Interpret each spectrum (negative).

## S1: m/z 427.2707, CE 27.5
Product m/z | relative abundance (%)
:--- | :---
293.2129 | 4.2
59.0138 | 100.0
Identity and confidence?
Best ion formula, uncertain: C23H39O7-. Estimated probability 0.67.
Annotated peaks: 59.0138 C2H3O2-; 293.2129 C18H29O3-

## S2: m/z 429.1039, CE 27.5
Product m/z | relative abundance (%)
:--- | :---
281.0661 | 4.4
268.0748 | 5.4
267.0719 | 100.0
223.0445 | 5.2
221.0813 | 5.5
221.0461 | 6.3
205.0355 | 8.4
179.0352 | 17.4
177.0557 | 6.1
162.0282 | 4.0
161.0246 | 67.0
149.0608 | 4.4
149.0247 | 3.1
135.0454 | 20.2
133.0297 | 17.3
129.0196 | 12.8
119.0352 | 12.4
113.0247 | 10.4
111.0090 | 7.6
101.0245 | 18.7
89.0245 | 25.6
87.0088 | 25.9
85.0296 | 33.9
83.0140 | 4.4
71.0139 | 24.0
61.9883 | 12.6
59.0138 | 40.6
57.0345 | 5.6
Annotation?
Formula candidates: C18H21O12- (96% of fragment height). Under C18H21O12-: fragments: 281.0661 C13H13O7-, 267.0719 C9H15O9-, 221.0813 C12H13O4-, 221.0461 C11H9O5-, 205.0355 C7H9O7-, 179.0352 C9H7O4-, 177.0557 C10H9O3-, 161.0246 C9H5O3-, 149.0608 C9H9O2-, 135.0454 C8H7O2-, 133.0297 C8H5O2-, 129.0196 C5H5O4-, 119.0352 C4H7O4-, 113.0247 C5H5O3-, 111.0090 C5H3O3-, 101.0245 C4H5O3-, 89.0245 C3H5O3-, 87.0088 C3H3O3-, 85.0296 C4H5O2-, 83.0140 C4H3O2-, 71.0139 C3H3O2-, 59.0138 C2H3O2-, 57.0345 C3H5O-.

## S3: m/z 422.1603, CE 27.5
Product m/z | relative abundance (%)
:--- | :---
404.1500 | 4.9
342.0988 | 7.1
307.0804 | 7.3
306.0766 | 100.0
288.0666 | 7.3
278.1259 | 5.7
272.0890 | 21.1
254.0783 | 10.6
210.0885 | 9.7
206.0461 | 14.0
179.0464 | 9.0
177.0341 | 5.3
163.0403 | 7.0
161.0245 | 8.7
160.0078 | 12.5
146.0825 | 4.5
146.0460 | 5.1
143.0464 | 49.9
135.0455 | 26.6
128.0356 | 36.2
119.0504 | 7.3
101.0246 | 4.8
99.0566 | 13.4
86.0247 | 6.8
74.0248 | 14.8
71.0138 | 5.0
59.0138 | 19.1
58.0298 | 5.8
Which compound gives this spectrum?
Likely formula C16H29N3O8S ([M-H]-, ion C16H28N3O8S-). Estimated probability 0.89.
Annotated peaks: 58.0298 C2H4NO-; 59.0138 C2H3O2-; 71.0138 C3H3O2-; 74.0248 C2H4NO2-; 86.0247 C3H4NO2-; 99.0566 C4H7N2O-; 101.0246 C4H5O3-; 119.0504 C8H7O-; 128.0356 C5H6NO3-; 135.0455 C8H7O2-; 143.0464 C5H7N2O3-; 146.0460 C5H8NO4-; 146.0825 C6H12NO3-; 160.0078 C5H6NO3S-; 161.0245 C9H5O3-; 163.0403 C9H7O3-; 179.0464 C8H7N2O3-; 206.0461 C10H8NO4-; 210.0885 C9H12N3O3-; 254.0783 C10H12N3O5-; 272.0890 C10H14N3O6-; 278.1259 C11H20NO7-; 288.0666 C10H14N3O5S-; 306.0766 C10H16N3O6S-; 342.0988 C10H20N3O8S-; 404.1500 C16H26N3O7S-

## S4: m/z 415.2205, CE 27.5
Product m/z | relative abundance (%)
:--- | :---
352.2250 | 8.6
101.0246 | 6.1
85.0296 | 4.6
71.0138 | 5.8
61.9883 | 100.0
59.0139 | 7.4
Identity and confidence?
Low-mass fragments fit 101.0246 C4H5O3-, 71.0138 C3H3O2-, 59.0139 C2H3O2-.

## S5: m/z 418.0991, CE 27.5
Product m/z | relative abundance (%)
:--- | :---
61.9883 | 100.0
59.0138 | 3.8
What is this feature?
Formula candidates: C16H20NO12- (100% of fragment height).

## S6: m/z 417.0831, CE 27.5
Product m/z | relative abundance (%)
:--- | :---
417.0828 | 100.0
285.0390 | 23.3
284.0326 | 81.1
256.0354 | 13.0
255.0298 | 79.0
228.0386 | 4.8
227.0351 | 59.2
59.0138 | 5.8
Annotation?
Likely Juglanin, O=c1c(OC2OC(CO)C(O)C2O)c(-c2ccc(O)cc2)oc2cc(O)cc(O)c12 or a close isomer (C20H18O10, [M-H]-). Estimated probability 0.85.
Annotated peaks: 59.0138 C2H3O2-; 227.0351 C13H7O4-; 284.0326 C15H8O6-•; 417.0828 C20H17O10- precursor
Ranked candidates for C20H18O10 [M-H]-: Juglanin, O=c1c(OC2OC(CO)C(O)C2O)c(-c2ccc(O)cc2)oc2cc(O)cc(O)c12: 0.20; Kaempferol-3-O-arabinoside, O=c1c(OC2OCC(O)C(O)C2O)c(-c2ccc(O)cc2)oc2cc(O)cc(O)c12: 0.14; something else: 0.66

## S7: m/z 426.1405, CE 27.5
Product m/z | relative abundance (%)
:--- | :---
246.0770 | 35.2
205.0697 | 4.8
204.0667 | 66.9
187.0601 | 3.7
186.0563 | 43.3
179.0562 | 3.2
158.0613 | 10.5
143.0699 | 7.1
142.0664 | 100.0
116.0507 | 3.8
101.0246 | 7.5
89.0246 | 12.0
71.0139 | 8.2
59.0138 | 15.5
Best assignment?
Best ion formula, uncertain: C19H24NO10-. Estimated probability 0.80.
Annotated peaks: 59.0138 C2H3O2-; 71.0139 C3H3O2-; 89.0246 C3H5O3-; 101.0246 C4H5O3-; 142.0664 C10H8N-; 158.0613 C10H8NO-; 186.0563 C11H8NO2-; 204.0667 C11H10NO3-; 246.0770 C13H12NO4-

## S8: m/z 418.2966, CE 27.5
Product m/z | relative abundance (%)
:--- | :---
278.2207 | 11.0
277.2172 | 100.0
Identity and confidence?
Formula candidates: C25H40NO4- (82% of fragment height).

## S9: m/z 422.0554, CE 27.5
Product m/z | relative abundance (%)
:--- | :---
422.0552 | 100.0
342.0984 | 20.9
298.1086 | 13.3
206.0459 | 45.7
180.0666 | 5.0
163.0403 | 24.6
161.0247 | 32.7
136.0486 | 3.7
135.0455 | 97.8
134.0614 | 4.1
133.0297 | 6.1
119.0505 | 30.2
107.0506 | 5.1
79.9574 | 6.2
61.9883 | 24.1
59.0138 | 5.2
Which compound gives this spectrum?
Low-mass fragments fit 107.0506 C7H7O-, 59.0138 C2H3O2-. Formula candidates: C18H16NO9S- (95% of fragment height).

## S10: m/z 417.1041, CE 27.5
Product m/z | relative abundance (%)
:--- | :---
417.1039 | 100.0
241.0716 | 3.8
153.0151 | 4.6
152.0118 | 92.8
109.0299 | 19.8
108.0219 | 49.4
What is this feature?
Tentatively O=C(O)c1cc(OC2OCC(O)C(O)C2OC2OCC(O)(CO)C2O)ccc1O or a related isomer (C17H22O12, [M-H]-). Estimated probability 0.52.
Annotated peaks: 108.0219 C6H4O2-•; 109.0299 C6H5O2-; 152.0118 C7H4O4-•; 241.0716 C11H13O6-; 417.1039 C17H21O12- precursor
Ranked candidates for C17H22O12 [M-H]-: O=C(O)c1cc(OC2OCC(O)C(O)C2OC2OCC(O)(CO)C2O)ccc1O: 0.30; something else: 0.70

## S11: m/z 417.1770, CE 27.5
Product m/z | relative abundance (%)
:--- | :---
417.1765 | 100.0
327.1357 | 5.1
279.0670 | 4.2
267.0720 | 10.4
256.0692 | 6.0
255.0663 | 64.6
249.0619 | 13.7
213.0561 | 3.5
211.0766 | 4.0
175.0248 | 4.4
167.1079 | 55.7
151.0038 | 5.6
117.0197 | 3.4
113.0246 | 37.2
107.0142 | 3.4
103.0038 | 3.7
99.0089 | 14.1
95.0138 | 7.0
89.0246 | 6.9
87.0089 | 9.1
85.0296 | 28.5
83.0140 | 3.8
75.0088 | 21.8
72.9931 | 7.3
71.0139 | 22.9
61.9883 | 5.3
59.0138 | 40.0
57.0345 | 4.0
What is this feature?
Ion formula C19H29O10-; adduct and structure open. Estimated probability 0.99.
Annotated peaks: 57.0345 C3H5O-; 59.0138 C2H3O2-; 71.0139 C3H3O2-; 72.9931 C2HO3-; 75.0088 C2H3O3-; 83.0140 C4H3O2-; 85.0296 C4H5O2-; 87.0089 C3H3O3-; 89.0246 C3H5O3-; 95.0138 C5H3O2-; 99.0089 C4H3O3-; 103.0038 C3H3O4-; 113.0246 C5H5O3-; 117.0197 C4H5O4-; 167.1079 C10H15O2-; 175.0248 C6H7O6-; 211.0766 C14H11O2-; 213.0561 C13H9O3-; 249.0619 C9H13O8-; 267.0720 C9H15O9-; 417.1765 C19H29O10- precursor

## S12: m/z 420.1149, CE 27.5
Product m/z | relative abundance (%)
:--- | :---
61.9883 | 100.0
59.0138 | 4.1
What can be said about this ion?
Formula candidates: C16H22NO12- (100% of fragment height).

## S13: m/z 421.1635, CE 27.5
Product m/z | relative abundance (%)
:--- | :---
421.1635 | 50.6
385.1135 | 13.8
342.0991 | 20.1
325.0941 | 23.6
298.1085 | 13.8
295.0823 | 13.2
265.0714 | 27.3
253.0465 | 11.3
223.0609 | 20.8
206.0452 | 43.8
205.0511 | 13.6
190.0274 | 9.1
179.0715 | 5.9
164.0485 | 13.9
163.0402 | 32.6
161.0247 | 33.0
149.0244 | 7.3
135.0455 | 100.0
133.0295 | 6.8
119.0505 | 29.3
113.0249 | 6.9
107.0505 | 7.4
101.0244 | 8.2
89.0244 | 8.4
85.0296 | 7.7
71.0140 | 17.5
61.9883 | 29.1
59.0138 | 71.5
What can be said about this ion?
Low-mass fragments fit 113.0249 C5H5O3-, 107.0505 C7H7O-, 101.0244 C4H5O3-, 89.0244 C3H5O3-, 85.0296 C4H5O2-, 71.0140 C3H3O2-, 59.0138 C2H3O2-.

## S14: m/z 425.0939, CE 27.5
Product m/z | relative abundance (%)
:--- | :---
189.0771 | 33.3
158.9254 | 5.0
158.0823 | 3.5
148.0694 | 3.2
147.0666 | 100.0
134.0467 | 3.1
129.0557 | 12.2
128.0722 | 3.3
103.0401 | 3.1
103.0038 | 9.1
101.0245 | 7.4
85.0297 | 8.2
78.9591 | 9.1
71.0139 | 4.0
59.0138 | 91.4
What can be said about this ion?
Low-mass fragments fit 147.0666 C6H11O4-, 129.0557 C6H9O3-, 103.0038 C3H3O4-, 101.0245 C4H5O3-, 85.0297 C4H5O2-, 59.0138 C2H3O2-. Formula candidates: C19H22ClN2O5S- (88% of fragment height).

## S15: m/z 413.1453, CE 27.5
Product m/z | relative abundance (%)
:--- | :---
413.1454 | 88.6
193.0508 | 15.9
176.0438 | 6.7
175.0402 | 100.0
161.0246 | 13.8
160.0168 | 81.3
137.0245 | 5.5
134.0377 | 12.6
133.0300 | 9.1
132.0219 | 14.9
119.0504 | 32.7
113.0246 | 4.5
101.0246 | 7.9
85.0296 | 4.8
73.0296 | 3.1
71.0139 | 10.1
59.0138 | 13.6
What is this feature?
Tentatively COc1cc(C=CC(=O)OCC(C)OC2OC(CO)C(O)C(O)C2O)ccc1O or a related isomer (C19H26O10, [M-H]-). Estimated probability 0.50.
Annotated peaks: 59.0138 C2H3O2-; 71.0139 C3H3O2-; 85.0296 C4H5O2-; 101.0246 C4H5O3-; 113.0246 C5H5O3-; 119.0504 C8H7O-; 133.0300 C8H5O2-; 134.0377 C8H6O2-•; 137.0245 C7H5O3-; 161.0246 C9H5O3-; 175.0402 C10H7O3-; 193.0508 C10H9O4-; 413.1454 C19H25O10- precursor

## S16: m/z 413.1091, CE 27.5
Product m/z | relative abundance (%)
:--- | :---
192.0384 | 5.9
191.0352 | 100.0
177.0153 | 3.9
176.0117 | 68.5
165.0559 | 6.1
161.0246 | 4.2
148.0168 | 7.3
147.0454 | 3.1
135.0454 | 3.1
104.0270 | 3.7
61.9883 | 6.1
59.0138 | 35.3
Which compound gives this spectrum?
Likely Scopolin, COc1cc2ccc(=O)oc2cc1OC1OC(CO)C(O)C(O)C1O or a close isomer (C16H18O9, [M+CH3COO]-). Estimated probability 0.87.
Annotated peaks: 59.0138 C2H3O2-; 161.0246 C9H5O3-; 165.0559 C9H9O3-; 191.0352 C10H7O4-
Ranked candidates for C16H18O9 [M+CH3COO]-: Scopolin, COc1cc2ccc(=O)oc2cc1OC1OC(CO)C(O)C(O)C1O: 0.36; Magnolioside, COc1cc2oc(=O)ccc2cc1OC1OC(CO)C(O)C(O)C1O: 0.07; something else: 0.57

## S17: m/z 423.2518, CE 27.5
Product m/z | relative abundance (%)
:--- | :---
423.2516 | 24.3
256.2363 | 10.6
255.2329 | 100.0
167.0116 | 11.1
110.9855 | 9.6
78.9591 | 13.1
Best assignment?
Tentatively CCCCCCCCCCCCCCCC(=O)OCC(O)COP(=O)(O)OC or a related isomer (C20H41O7P, [M-H]-). Estimated probability 0.56.
Annotated peaks: 78.9591 O3P-; 110.9855 CH4O4P-; 167.0116 C4H8O5P-; 255.2329 C16H31O2-; 423.2516 C20H40O7P- precursor
Ranked candidates for C20H41O7P [M-H]-: CCCCCCCCCCCCCCCC(=O)OCC(O)COP(=O)(O)OC: 0.56; CCCCCCCCCCCCCCCC(=O)OC(CO)COP(=O)(O)OC (in silico): 0.04; (2-methoxy-3-phosphonooxypropyl) hexadecanoate, CCCCCCCCCCCCCCCC(=O)OCC(COP(=O)(O)O)OC: 0.04; something else: 0.36

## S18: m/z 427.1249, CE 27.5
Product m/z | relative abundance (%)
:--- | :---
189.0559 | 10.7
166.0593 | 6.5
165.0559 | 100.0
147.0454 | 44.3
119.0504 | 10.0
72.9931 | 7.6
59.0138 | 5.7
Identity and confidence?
Formula candidates: C19H23O11- (89% of fragment height); C20H19N4O7- (96% of fragment height). If right, neutral C19H24O11, [M-H]-. Under C19H23O11-: fragment formulas: 189.0559 C11H9O3-, 165.0559 C9H9O3-, 147.0454 C9H7O2-, 119.0504 C8H7O-, 72.9931 C2HO3-, 59.0138 C2H3O2-.

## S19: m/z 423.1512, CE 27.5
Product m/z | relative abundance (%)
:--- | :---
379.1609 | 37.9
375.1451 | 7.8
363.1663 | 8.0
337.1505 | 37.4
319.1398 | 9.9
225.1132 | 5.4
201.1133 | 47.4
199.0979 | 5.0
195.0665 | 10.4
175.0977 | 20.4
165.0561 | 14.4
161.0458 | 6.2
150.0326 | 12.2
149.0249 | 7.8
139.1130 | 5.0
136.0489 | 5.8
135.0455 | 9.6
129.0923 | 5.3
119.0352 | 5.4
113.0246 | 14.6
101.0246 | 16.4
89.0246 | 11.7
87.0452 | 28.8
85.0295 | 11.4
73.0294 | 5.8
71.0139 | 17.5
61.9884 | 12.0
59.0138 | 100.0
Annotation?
Formula candidates: C17H27O12- (93% of fragment height). Under C17H27O12-: assigned ions: 379.1609 C16H27O10-, 337.1505 C14H25O9-, 319.1398 C14H23O8-, 225.1132 C12H17O4-, 201.1133 C10H17O4-, 199.0979 C10H15O4-, 195.0665 C10H11O4-, 175.0977 C8H15O4-, 165.0561 C9H9O3-, 161.0458 C6H9O5-, 149.0249 C8H5O3-, 139.1130 C9H15O-, 135.0455 C8H7O2-, 129.0923 C7H13O2-, 119.0352 C4H7O4-, 113.0246 C5H5O3-, 101.0246 C4H5O3-, 89.0246 C3H5O3-, 87.0452 C4H7O2-, 85.0295 C4H5O2-, 73.0294 C3H5O2-, 71.0139 C3H3O2-, 59.0138 C2H3O2-.

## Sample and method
Species named by the depositors: Ziziphus jujuba
Acquired on: Q Exactive
Dataset: Reference metabolome of Ziziphus jujuba, several tissues, redundant spectra removed
